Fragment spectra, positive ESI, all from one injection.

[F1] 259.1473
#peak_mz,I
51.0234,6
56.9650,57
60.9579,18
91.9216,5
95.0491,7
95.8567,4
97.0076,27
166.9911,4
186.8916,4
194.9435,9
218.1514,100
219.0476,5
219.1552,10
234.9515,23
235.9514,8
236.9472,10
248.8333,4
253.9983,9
Fragments with one fitting formula: 95.0491 C6H7O+, 51.0234 C4H3+. Eluted at 278 s.

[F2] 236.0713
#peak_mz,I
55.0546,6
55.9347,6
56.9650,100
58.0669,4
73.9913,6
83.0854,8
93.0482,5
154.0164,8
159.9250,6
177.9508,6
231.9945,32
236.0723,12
Fragments with one fitting formula: 83.0854 C6H11+, 55.0546 C4H7+. Eluted at 303 s.

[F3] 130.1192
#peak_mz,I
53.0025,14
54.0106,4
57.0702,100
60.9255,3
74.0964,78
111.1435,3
Unassigned. Eluted at 304 s.

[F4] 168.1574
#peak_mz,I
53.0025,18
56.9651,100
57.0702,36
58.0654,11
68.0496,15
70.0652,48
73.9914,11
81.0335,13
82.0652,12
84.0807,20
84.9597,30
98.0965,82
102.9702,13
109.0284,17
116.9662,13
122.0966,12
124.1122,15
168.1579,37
Not annotated. Eluted at 311 s.

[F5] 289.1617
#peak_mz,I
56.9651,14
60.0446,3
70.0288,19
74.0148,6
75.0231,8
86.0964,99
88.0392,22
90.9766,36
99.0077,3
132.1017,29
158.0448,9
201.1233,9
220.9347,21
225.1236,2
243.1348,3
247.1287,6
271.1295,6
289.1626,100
Fragments with one fitting formula: 132.1017 C6H14NO2+, 88.0392 C3H6NO2+, 86.0964 C5H12N+, 70.0288 C3H4NO+. Often a marker: 86.0964 (leucine or isoleucine immonium); isomers are possible. Eluted at 317 s.

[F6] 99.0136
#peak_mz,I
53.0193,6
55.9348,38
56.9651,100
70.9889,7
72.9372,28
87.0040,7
Likely inorganic or metal-containing ion. Eluted at 342 s.

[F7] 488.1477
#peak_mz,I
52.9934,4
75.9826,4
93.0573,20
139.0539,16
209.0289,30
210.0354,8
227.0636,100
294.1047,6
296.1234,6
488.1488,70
Formula candidates: C23H26N3O7S+, score 0.47. Eluted at 390 s.

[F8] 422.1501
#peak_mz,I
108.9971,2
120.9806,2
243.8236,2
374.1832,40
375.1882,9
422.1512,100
[M+Na]+ of C21H25N3O3S; best candidate, uncertain: Quetiapine Sulfoxide, [O-][S+]1c2ccccc2N=C(N2CCN(CCOCCO)CC2)c2ccccc21. This ion alone may not settle the call. Eluted at 398 s.
Peaks:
374.1832: C21H25N3NaO2+ (loss of OS)
422.1512: precursor

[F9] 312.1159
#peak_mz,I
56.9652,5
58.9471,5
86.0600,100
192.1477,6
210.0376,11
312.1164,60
Formula candidates: C17H18N3OS+, score 0.75. Top candidate: [M+H]+ of C17H17N3OS. Assuming C17H18N3OS+: assigned ions: 210.0376 C13H8NS+, 86.0600 C4H8NO+. Eluted at 418 s.

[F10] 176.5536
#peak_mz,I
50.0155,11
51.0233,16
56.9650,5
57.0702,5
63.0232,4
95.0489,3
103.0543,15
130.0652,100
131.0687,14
Unknown. Eluted at 431 s.

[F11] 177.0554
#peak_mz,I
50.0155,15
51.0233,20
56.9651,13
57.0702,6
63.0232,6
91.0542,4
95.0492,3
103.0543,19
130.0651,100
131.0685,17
Precursor loses C2H2O3 to 103.0543. Fragments with one fitting formula: 103.0543 C8H7+, 63.0232 C5H3+, 51.0233 C4H3+. Eluted at 431 s.

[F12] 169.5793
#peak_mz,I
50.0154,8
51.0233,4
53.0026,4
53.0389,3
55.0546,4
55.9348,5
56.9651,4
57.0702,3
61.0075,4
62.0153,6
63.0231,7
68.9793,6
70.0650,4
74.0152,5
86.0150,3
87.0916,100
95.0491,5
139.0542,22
Unknown. Eluted at 444 s.

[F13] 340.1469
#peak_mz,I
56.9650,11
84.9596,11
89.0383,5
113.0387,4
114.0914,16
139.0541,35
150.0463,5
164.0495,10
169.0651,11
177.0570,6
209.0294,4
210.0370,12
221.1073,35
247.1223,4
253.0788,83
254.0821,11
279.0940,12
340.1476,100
[M+H]+ of C19H21N3OS, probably Quetiapine Hydroxy Impurity, OCCN1CCN(C2=Nc3ccccc3Sc3ccccc32)CC1. Likely class: Benzothiazepines. Eluted at 456 s.
Peaks:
89.0383: C7H5+
113.0387: C9H5+
114.0914: C6H12NO+
139.0541: C11H7+
169.0651: C12H9O+
210.0370: C13H8NS+ (piece *C1=Nc2ccccc2Sc2ccccc21)
221.1073: C15H13N2+
247.1223: C17H15N2+ (loss of C2H7NOS)
253.0788: C15H13N2S+ (loss of C4H9NO)
279.0940: C17H15N2S+ (loss of C2H7NO)
340.1476: precursor
Chance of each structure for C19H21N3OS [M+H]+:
0.73 Quetiapine Hydroxy Impurity, OCCN1CCN(C2=Nc3ccccc3Sc3ccccc32)CC1
0.27 none of these

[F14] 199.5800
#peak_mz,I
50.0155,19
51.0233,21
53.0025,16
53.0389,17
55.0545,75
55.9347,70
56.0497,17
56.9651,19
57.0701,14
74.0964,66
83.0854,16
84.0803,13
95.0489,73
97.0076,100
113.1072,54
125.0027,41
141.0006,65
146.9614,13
Not annotated. Eluted at 462 s.

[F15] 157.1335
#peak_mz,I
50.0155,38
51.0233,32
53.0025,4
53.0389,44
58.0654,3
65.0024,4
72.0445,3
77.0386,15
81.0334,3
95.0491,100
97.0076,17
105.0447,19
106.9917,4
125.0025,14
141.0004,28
Fragments with one fitting formula: 53.0389 C4H5+. Formula candidates: C8H17N2O+, score 0.11. Eluted at 475 s.

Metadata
Organism: Homo sapiens
Acquired on: Q Exactive
Clinical group: first episode psychosis
Material: plasma
Title: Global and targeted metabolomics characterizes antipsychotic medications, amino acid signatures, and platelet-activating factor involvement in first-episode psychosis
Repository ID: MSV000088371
